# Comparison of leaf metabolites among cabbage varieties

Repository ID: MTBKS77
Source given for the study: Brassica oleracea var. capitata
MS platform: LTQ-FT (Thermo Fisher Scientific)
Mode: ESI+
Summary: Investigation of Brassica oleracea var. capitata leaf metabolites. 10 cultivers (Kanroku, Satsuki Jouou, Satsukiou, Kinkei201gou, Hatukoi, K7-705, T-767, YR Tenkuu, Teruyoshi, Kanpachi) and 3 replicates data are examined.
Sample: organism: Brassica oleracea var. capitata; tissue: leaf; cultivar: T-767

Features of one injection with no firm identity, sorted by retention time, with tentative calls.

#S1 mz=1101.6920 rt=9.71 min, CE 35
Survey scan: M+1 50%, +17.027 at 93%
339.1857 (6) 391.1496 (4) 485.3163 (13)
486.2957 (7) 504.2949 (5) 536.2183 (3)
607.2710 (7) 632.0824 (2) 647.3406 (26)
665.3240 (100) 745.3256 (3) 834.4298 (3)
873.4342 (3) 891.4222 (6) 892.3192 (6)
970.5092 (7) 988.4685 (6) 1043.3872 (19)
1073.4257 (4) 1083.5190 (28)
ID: [M+H]+ of C60H92N8O11; a weak lead is Aureobasidin A, CCC(C)C1NC(=O)C2CCCN2C(=O)C(Cc2ccccc2)N(C)C(=O)C(Cc2ccccc2)NC(=O)C(C(C)C)N(C)C(=O)C(C(C)CC)OC(=O)C(C(C)(C)O)N(C)C(=O)C(CC(C)C)NC(=O)C(C(C)C)N(C)C1=O or something close to it. Estimated probability 0.57.
Chance of each structure for C60H92N8O11 [M+H]+: Aureobasidin A, CCC(C)C1NC(=O)C2CCCN2C(=O)C(Cc2ccccc2)N(C)C(=O)C(Cc2ccccc2)NC(=O)C(C(C)C)N(C)C(=O)C(C(C)CC)OC(=O)C(C(C)(C)O)N(C)C(=O)C(CC(C)C)NC(=O)C(C(C)C)N(C)C1=O (0.57); other (0.43)

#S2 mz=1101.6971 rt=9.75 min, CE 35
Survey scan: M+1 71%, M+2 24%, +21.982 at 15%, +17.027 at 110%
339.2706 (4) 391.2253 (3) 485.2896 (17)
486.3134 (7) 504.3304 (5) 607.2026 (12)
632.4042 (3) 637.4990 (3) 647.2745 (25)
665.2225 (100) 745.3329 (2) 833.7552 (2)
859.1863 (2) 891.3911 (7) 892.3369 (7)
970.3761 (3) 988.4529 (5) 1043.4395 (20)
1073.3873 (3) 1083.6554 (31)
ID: [M+H]+ of C60H92N8O11; a weak lead is Aureobasidin A, CCC(C)C1NC(=O)C2CCCN2C(=O)C(Cc2ccccc2)N(C)C(=O)C(Cc2ccccc2)NC(=O)C(C(C)C)N(C)C(=O)C(C(C)CC)OC(=O)C(C(C)(C)O)N(C)C(=O)C(CC(C)C)NC(=O)C(C(C)C)N(C)C1=O or something close to it. Class: Peptidomimetics. A better scan would help confirm this. Estimated probability 0.52.
Fragment ions: 665.2225 = C31H33N6O11+; 607.2026 = C30H31N4O10+
Chance of each structure for C60H92N8O11 [M+H]+: Aureobasidin A, CCC(C)C1NC(=O)C2CCCN2C(=O)C(Cc2ccccc2)N(C)C(=O)C(Cc2ccccc2)NC(=O)C(C(C)C)N(C)C(=O)C(C(C)CC)OC(=O)C(C(C)(C)O)N(C)C(=O)C(CC(C)C)NC(=O)C(C(C)C)N(C)C1=O (0.52); CCC(C)C1OC(=O)C(C(C)(C)O)N(C)C(=O)C(CC(C)C)NC(=O)C(C(C)C)N(C)C(=O)C(CC(C)C)NC(=O)C2CCCN2C(=O)C(Cc2ccccc2)N(C)C(=O)C(Cc2ccccc2)NC(=O)C(C(C)C)N(C)C1=O (0.11); CCC(C)C1N=C(O)C2CCCN2C(=O)C(C(O)c2ccccc2)N(C)C(=O)C(Cc2ccccc2)N=C(O)C(C(C)C)N(C)C(=O)C(C(C)CC)OC(=O)C(C(C)C)N(C)C(=O)C(CC(C)C)N=C(O)C(C(C)C)N(C)C1=O (0.06); CCC(C)C1NC(=O)C2CCCN2C(=O)C(Cc2ccccc2)N(C)C(=O)C(Cc2ccccc2)NC(=O)C(C(C)C)N(C)C(=O)C(C(C)CC)OC(=O)C(C(C)CO)N(C)C(=O)C(CC(C)C)NC(=O)C(C(C)C)N(C)C1=O (0.05); CCC(C)C1NC(=O)C2CCCN2C(=O)C(Cc2ccccc2)N(C)C(=O)C(Cc2ccccc2)NC(=O)C(C(C)C)N(C)C(=O)C(C(C)CC)OC(=O)C(C(O)CC)N(C)C(=O)C(CC(C)C)NC(=O)C(C(C)C)N(C)C1=O (0.05); other (0.21)

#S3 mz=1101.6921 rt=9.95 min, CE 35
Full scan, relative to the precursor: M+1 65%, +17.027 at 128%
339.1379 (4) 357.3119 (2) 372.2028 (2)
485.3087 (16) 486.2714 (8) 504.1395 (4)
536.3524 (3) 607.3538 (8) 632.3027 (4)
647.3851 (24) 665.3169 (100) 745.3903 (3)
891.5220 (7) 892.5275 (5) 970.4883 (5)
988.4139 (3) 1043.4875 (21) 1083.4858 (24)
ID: [M+H]+ of C60H92N8O11; a weak lead is Aureobasidin A, CCC(C)C1NC(=O)C2CCCN2C(=O)C(Cc2ccccc2)N(C)C(=O)C(Cc2ccccc2)NC(=O)C(C(C)C)N(C)C(=O)C(C(C)CC)OC(=O)C(C(C)(C)O)N(C)C(=O)C(CC(C)C)NC(=O)C(C(C)C)N(C)C1=O or something close to it. Estimated probability 0.56.
Fragment ions: 891.5220 = C48H71N6O10+

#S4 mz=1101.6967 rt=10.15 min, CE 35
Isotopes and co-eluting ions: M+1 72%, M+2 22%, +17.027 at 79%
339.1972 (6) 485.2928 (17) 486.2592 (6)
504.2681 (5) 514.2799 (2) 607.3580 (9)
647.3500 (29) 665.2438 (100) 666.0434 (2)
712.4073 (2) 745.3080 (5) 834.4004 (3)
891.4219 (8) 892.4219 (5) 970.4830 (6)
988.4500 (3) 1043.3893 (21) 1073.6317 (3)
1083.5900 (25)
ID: [M+H]+ of C60H92N8O11; a weak lead is Aureobasidin A, CCC(C)C1NC(=O)C2CCCN2C(=O)C(Cc2ccccc2)N(C)C(=O)C(Cc2ccccc2)NC(=O)C(C(C)C)N(C)C(=O)C(C(C)CC)OC(=O)C(C(C)(C)O)N(C)C(=O)C(CC(C)C)NC(=O)C(C(C)C)N(C)C1=O or something close to it. Estimated probability 0.56.
Fragment ions: 745.3080 = C39H45N4O11+; 665.2438 = C33H37N4O11+
Chance of each structure for C60H92N8O11 [M+H]+: Aureobasidin A, CCC(C)C1NC(=O)C2CCCN2C(=O)C(Cc2ccccc2)N(C)C(=O)C(Cc2ccccc2)NC(=O)C(C(C)C)N(C)C(=O)C(C(C)CC)OC(=O)C(C(C)(C)O)N(C)C(=O)C(CC(C)C)NC(=O)C(C(C)C)N(C)C1=O (0.56); other (0.44)

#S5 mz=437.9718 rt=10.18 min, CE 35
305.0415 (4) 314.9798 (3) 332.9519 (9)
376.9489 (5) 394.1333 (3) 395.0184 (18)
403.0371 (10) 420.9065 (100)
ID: Likely inorganic or metal-containing ion. A better scan would help confirm this. Estimated probability 0.78.

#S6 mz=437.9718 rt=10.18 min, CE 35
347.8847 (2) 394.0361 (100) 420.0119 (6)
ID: Likely inorganic or metal-containing ion. A better scan would help confirm this. Estimated probability 0.78.

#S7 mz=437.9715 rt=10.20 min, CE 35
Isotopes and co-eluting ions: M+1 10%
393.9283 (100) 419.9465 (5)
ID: Likely inorganic or metal-containing ion. Estimated probability 0.80.

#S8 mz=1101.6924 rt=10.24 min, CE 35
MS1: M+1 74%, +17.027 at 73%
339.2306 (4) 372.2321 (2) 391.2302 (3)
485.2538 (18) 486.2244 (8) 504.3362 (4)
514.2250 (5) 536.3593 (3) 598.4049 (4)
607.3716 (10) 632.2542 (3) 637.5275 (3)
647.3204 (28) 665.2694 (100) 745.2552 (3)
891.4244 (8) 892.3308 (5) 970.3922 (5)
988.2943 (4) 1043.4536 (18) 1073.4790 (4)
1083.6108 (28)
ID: [M+H]+ of C60H92N8O11; a weak lead is Aureobasidin A, CCC(C)C1NC(=O)C2CCCN2C(=O)C(Cc2ccccc2)N(C)C(=O)C(Cc2ccccc2)NC(=O)C(C(C)C)N(C)C(=O)C(C(C)CC)OC(=O)C(C(C)(C)O)N(C)C(=O)C(CC(C)C)NC(=O)C(C(C)C)N(C)C1=O or something close to it. Estimated probability 0.56.

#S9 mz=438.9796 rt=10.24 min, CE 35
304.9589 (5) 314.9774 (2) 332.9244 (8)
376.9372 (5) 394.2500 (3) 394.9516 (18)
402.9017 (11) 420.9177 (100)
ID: Likely inorganic or metal-containing ion. Estimated probability 0.80.

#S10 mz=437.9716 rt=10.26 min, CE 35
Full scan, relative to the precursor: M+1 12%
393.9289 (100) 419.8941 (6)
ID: Likely inorganic or metal-containing ion. A better scan would help confirm this. Estimated probability 0.78.

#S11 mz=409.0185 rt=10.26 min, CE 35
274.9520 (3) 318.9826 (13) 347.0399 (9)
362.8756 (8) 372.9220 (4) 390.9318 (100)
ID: Likely inorganic or metal-containing ion. Estimated probability 0.80.

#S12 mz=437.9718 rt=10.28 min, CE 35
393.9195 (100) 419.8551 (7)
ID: Likely inorganic or metal-containing ion. A better scan would help confirm this. Estimated probability 0.78.

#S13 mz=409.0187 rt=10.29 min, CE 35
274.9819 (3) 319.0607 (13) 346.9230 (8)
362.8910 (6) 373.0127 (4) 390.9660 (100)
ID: Likely inorganic or metal-containing ion. A better scan would help confirm this. Estimated probability 0.78.

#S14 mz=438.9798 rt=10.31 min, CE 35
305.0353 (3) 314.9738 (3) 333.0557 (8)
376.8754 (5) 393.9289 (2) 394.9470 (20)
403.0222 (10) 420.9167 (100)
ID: Likely inorganic or metal-containing ion. A better scan would help confirm this. Estimated probability 0.78.

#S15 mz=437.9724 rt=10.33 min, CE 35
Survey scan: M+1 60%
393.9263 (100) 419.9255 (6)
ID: Likely inorganic or metal-containing ion. A better scan would help confirm this. Estimated probability 0.78.
